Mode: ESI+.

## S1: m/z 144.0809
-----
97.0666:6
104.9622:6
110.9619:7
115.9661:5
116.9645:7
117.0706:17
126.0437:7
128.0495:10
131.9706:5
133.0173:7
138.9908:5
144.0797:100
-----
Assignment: Tentative composition C10H10N+. tR 43 s.

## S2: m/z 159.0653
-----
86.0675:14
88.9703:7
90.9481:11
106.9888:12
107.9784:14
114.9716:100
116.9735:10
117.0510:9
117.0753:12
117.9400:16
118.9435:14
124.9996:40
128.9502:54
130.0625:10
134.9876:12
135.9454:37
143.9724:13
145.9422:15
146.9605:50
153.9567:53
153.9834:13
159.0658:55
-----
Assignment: Tentative composition C7H11O4+. The call may need more than this one scan. Much of the strong signal is not assigned to this ion. tR 56 s.

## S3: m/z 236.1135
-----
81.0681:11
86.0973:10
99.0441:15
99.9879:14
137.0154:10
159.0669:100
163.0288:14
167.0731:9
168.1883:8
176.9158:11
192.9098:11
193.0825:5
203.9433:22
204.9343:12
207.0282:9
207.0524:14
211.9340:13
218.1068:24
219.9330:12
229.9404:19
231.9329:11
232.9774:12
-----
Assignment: Low-mass fragments fit 159.0669 C8H7N4+, 99.0441 C5H7O2+. No confident formula. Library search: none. tR 65 s.

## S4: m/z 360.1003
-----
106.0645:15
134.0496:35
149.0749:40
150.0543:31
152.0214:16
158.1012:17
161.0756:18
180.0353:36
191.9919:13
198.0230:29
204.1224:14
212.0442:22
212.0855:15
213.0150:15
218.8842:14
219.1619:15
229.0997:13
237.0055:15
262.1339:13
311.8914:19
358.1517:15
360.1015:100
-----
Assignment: Tentative composition C17H18N3O4S+. A better scan would help confirm this. tR 104 s.

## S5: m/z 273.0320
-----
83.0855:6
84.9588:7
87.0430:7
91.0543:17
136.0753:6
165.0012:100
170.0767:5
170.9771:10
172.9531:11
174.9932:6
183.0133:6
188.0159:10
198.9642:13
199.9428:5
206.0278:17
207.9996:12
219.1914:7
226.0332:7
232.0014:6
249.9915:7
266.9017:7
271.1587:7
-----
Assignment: Low-mass fragments fit 91.0543 C7H7+. Commonly read as 91.0543 (benzyl or tropylium), though other structures fit. No confident formula. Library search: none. tR 108 s.

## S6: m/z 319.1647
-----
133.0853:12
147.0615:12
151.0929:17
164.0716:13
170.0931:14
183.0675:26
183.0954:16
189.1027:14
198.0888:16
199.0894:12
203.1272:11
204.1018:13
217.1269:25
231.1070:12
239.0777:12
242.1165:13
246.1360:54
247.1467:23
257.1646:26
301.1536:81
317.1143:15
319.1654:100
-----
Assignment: Tentative composition C17H23N2O4+. A better scan would help confirm this. tR 133 s.

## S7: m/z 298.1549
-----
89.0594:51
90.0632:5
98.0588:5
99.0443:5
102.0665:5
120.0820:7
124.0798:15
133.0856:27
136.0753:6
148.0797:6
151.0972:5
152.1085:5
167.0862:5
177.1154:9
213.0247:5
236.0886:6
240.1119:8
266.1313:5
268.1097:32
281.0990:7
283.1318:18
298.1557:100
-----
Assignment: Ion C17H20N3O2+, likely [M+H]+ of C17H19N3O2; structure open. Confidence 0.79. tR 137 s.
Peak formulas, by exact mass: 99.0443 = C5H7O2+; 102.0665 = C3H8N3O+; 136.0753 = C8H10NO+; 167.0862 = C13H11+; 177.1154 = C11H15NO+•; 283.1318 = C16H17N3O2+•; 298.1557 = C17H20N3O2+ (precursor)

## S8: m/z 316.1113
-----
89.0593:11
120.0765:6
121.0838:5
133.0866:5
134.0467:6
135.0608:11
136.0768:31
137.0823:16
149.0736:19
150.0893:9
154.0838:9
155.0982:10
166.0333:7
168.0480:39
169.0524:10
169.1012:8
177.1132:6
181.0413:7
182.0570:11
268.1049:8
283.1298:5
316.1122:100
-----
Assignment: Ion C16H18N3O2S+, likely [M+H]+ of C16H17N3O2S; structure open. tR 142 s.

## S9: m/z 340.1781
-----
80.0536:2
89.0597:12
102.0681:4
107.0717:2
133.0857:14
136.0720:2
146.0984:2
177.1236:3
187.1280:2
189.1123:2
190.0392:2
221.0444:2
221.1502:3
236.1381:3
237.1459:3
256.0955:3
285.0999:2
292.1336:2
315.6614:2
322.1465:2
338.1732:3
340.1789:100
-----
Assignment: Low-mass fragments fit 133.0857 C6H13O3+, 89.0597 C4H9O2+. Commonly read as 133.0857 (polyethylene glycol unit), 89.0597 (polyethylene glycol unit), though other structures fit. No confident formula. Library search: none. tR 142 s.

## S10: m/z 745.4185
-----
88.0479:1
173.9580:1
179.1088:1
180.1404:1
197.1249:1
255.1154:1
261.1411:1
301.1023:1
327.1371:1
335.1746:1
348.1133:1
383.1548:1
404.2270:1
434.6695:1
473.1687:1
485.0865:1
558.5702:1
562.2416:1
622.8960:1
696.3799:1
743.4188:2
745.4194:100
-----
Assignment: Tentative composition C32H66NaO17+. A better scan would help confirm this. tR 148 s.

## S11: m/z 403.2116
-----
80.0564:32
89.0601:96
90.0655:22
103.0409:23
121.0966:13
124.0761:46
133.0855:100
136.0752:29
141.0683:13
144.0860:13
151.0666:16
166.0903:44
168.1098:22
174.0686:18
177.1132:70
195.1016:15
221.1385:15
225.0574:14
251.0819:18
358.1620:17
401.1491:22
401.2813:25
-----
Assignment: Low-mass fragments fit 124.0761 C7H10NO+, 121.0966 C4H13N2O2+, 89.0601 C4H9O2+. Commonly read as 89.0601 (polyethylene glycol unit), though other structures fit. No confident formula. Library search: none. tR 149 s.

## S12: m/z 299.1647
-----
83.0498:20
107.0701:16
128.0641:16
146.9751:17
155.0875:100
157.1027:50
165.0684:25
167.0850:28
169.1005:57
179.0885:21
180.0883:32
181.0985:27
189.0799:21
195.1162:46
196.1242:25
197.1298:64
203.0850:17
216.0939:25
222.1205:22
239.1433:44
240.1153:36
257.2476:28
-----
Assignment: Tentative composition C19H23O3+. tR 153 s.

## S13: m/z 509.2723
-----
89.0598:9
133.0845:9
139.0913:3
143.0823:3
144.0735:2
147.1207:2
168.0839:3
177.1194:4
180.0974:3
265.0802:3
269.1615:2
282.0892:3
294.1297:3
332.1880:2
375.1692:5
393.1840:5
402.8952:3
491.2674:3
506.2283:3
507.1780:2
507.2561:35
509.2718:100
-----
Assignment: Low-mass fragments fit 89.0598 C4H9O2+. Commonly read as 89.0598 (polyethylene glycol unit), though other structures fit. No confident formula. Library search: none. tR 153 s.

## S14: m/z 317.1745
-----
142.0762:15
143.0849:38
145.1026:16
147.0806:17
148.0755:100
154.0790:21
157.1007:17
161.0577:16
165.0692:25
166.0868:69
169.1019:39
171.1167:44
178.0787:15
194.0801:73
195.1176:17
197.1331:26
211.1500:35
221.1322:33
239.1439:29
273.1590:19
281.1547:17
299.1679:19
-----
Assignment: Tentative composition C19H25O4+. tR 154 s.

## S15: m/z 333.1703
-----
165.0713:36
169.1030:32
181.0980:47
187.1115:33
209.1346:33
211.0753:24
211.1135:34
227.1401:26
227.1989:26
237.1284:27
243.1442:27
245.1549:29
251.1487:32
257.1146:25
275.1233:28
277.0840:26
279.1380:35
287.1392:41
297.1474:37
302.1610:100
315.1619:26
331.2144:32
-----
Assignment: Losses from the precursor: 3 H2O to 279.1380, C6H10O4 to 187.1115. No confident formula. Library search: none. tR 156 s.

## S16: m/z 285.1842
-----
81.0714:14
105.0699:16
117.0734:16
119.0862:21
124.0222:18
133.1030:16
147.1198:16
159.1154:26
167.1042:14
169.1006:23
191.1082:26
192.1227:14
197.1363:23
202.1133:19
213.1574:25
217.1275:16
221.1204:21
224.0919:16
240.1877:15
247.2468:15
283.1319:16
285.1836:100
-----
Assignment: The ion is C19H25O2+. A better scan would help confirm this. Much of the strong signal is not assigned to this ion. tR 162 s.

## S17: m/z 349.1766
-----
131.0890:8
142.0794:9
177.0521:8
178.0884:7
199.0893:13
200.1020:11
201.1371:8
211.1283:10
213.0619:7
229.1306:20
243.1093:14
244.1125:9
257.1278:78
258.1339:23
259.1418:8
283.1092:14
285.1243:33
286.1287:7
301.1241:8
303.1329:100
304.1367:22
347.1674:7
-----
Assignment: Tentative composition C18H25N2O5+. tR 164 s.

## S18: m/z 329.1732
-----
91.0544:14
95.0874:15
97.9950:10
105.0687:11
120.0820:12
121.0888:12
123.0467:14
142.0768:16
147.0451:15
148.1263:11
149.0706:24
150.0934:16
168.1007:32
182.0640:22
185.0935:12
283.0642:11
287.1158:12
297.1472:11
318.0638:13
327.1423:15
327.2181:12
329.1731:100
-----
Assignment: Losses from the precursor: CH4O to 297.1472. Low-mass fragments fit 91.0544 C7H7+. Commonly read as 91.0544 (benzyl or tropylium), though other structures fit. No confident formula. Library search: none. tR 170 s.

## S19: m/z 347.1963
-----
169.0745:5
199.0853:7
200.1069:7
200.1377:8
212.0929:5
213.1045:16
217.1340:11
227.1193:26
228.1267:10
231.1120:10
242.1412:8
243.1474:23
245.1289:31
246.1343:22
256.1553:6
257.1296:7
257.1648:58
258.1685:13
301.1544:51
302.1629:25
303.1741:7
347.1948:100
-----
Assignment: Tentative composition C19H27N2O4+. Confidence 0.57. tR 170 s.
Peak formulas, by exact mass: 200.1069 = C13H14NO+; 217.1340 = C13H17N2O+; 228.1267 = C14H16N2O+•; 231.1120 = C13H15N2O2+; 242.1412 = C15H18N2O+•; 245.1289 = C14H17N2O2+; 256.1553 = C13H22NO4+; 257.1648 = C16H21N2O+; 301.1544 = C17H21N2O3+; 302.1629 = C17H22N2O3+•; 347.1948 = C19H27N2O4+ (precursor)

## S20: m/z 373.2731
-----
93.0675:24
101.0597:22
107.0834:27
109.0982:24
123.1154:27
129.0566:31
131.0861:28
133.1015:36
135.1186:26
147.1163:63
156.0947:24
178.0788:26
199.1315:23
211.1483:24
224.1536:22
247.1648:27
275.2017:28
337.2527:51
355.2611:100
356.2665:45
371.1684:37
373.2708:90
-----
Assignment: Losses from the precursor: 2 H2O to 337.2527. Low-mass fragments fit 147.1163 C11H15+, 133.1015 C10H13+, 131.0861 C10H11+, 101.0597 C5H9O2+. No confident formula. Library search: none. tR 171 s.

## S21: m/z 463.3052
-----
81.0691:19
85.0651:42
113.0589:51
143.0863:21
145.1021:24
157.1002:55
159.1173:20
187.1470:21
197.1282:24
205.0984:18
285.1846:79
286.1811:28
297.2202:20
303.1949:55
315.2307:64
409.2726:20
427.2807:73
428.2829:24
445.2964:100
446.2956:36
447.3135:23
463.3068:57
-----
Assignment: The ion is C27H43O6+. tR 172 s.

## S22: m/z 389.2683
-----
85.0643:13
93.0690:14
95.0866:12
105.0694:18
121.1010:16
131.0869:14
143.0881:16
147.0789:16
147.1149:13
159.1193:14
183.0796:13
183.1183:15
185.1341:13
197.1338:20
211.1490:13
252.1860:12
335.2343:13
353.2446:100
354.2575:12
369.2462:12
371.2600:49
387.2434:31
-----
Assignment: Ion C24H37O4+, likely [M+H]+ of C24H36O4; structure open. tR 174 s.

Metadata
Sample origin: Homo sapiens
MS platform: maXis
Preparation in this study: Fecal swabs extracted in 90% ethanol with sonication, dried and resuspended; reverse-phase C18 UHPLC with water/acetonitrile and 0.1% formic acid, Bruker Impact HD qTOF, data-dependent MS/MS.
Study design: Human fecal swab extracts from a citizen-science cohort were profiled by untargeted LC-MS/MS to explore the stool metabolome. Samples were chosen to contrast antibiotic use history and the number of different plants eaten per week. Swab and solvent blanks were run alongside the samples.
Material: feces (swab extract)
Extract: 90% ethanol
Project: AMG 500 09202016
MassIVE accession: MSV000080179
